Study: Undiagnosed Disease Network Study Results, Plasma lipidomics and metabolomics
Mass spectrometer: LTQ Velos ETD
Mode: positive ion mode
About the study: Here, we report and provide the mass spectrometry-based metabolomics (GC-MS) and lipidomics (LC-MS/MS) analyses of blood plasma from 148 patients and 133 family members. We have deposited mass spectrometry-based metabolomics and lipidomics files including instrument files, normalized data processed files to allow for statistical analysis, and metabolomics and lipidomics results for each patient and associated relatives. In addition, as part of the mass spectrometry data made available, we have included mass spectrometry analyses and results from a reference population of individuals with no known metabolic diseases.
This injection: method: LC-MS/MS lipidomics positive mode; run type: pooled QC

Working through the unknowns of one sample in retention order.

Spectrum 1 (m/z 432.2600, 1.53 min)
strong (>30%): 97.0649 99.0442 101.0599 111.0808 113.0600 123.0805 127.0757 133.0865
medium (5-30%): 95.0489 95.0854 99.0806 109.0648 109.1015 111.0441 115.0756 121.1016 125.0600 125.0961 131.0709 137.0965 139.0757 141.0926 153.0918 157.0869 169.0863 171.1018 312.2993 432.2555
Likely formula C21H34O8 ([M+NH4]+, ion C21H38NO8+). A better scan would help confirm this. Estimated probability 0.74.
Assigned peaks: 432.2555 precursor; 171.1018 C9H15O3+; 169.0863 C9H13O3+; 157.0869 C8H13O3+; 153.0918 C9H13O2+; 139.0757 C8H11O2+; 137.0965 C9H13O+; 133.0865 C6H13O3+; 131.0709 C6H11O3+; 127.0757 C7H11O2+; 125.0961 C8H13O+; 125.0600 C7H9O2+; 123.0805 C8H11O+; 121.1016 C9H13+; 115.0756 C6H11O2+; 113.0600 C6H9O2+; 111.0808 C7H11O+; 111.0441 C6H7O2+; 109.1015 C8H13+; 109.0648 C7H9O+; 101.0599 C5H9O2+; 99.0806 C6H11O+; 99.0442 C5H7O2+; 97.0649 C6H9O+; 95.0854 C7H11+; 95.0489 C6H7O+

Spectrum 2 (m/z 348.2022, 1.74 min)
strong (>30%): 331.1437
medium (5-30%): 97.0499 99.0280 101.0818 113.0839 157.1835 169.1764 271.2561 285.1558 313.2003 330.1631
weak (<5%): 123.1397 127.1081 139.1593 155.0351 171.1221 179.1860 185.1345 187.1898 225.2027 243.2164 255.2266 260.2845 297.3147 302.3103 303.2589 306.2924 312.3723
Tentative composition C16H30NO7+. A better scan would help confirm this. Some main peaks are unassigned, so the spectrum may be mixed.

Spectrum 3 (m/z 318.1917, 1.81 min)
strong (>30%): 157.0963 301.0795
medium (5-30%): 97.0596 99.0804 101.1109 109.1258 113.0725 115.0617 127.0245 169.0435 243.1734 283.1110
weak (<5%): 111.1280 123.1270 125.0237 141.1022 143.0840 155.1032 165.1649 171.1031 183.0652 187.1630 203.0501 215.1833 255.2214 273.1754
Composition C15H28NO6+; not identified further. A better scan would help confirm this. Some main peaks are unassigned, so the spectrum may be mixed.

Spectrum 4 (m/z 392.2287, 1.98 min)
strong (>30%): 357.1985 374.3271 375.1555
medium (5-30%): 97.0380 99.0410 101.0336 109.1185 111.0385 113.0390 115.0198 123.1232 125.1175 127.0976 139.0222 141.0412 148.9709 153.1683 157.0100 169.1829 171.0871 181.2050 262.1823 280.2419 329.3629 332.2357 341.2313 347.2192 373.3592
By mass alone: 171.0871 C6H11N4O2+, 127.0976 C5H11N4+, 113.0390 C9H5+. Formula: undetermined. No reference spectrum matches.

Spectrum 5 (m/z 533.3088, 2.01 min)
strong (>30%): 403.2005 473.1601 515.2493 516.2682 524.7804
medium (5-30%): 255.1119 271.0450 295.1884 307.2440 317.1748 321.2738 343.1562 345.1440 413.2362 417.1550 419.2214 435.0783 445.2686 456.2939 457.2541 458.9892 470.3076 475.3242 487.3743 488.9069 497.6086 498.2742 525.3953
Tentative composition C28H46NaO8+. A better scan would help confirm this. Some main peaks are unassigned, so the spectrum may be mixed.

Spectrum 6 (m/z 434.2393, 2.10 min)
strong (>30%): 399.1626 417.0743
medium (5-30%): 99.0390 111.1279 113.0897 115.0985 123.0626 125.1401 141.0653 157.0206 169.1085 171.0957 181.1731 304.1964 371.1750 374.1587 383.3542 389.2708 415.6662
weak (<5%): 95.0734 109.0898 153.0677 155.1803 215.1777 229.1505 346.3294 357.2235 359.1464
Tentative composition C20H36NO9+. A better scan would help confirm this. Some main peaks are unassigned, so the spectrum may be mixed.

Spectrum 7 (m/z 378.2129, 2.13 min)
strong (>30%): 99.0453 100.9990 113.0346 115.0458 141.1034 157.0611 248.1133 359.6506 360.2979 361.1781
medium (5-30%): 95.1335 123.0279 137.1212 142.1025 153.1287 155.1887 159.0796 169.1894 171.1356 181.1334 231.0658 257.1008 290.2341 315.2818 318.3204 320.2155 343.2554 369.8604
By mass alone: 157.0611 C6H9N2O3+, 141.1034 C7H13N2O+, 113.0346 C4H5N2O2+. Formula: undetermined. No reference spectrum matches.

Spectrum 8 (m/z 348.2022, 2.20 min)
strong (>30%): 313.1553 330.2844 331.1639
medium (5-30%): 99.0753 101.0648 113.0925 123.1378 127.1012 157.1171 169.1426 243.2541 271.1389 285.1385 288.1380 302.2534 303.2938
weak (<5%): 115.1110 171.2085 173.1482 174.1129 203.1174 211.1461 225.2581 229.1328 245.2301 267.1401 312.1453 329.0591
Tentative composition C16H30NO7+. A better scan would help confirm this.

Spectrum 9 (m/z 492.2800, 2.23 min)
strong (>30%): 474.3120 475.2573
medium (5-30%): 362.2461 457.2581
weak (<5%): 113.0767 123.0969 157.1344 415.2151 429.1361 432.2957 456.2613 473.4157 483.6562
Composition C23H42NO10+; not identified further. A better scan would help confirm this.

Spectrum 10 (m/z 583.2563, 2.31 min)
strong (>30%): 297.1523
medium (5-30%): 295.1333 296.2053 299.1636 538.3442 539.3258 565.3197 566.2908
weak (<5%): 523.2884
Tentative composition C33H35N4O6+. A better scan would help confirm this. Estimated probability 0.88.
Assigned peaks: 297.1523 C22H19N+•; 295.1333 C19H19O3+

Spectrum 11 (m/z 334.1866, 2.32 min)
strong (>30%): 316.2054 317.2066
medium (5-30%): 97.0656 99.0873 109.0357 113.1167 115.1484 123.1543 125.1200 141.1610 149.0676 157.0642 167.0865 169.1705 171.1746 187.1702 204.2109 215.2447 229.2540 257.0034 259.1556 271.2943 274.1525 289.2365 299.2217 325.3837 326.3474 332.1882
Composition C15H28NO7+; not identified further. A better scan would help confirm this. Some main peaks are unassigned, so the spectrum may be mixed.

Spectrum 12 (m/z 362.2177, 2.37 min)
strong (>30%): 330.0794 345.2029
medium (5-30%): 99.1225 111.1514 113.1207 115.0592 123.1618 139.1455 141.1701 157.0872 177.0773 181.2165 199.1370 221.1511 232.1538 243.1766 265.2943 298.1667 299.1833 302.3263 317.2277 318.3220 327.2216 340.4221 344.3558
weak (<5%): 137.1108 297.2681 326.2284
Composition C17H32NO7+; not identified further. A better scan would help confirm this. Some main peaks are unassigned, so the spectrum may be mixed.

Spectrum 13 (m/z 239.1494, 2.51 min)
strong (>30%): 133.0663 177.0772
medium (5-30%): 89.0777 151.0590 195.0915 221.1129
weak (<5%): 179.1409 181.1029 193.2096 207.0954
Composition C10H23O6+; not identified further. A better scan would help confirm this. Some main peaks are unassigned, so the spectrum may be mixed.

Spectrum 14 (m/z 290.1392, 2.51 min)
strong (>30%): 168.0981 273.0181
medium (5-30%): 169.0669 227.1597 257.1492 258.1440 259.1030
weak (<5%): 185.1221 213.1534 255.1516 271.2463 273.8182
Tentative composition C16H20NO4+. Some main peaks are unassigned, so the spectrum may be mixed.

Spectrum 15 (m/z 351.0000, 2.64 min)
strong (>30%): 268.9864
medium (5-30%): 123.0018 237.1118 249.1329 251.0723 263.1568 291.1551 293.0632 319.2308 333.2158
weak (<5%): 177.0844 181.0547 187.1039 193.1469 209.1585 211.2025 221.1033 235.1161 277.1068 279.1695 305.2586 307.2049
Reads as salt cluster ion (C8H12O8Na5+). A better scan would help confirm this. Estimated probability 0.83.
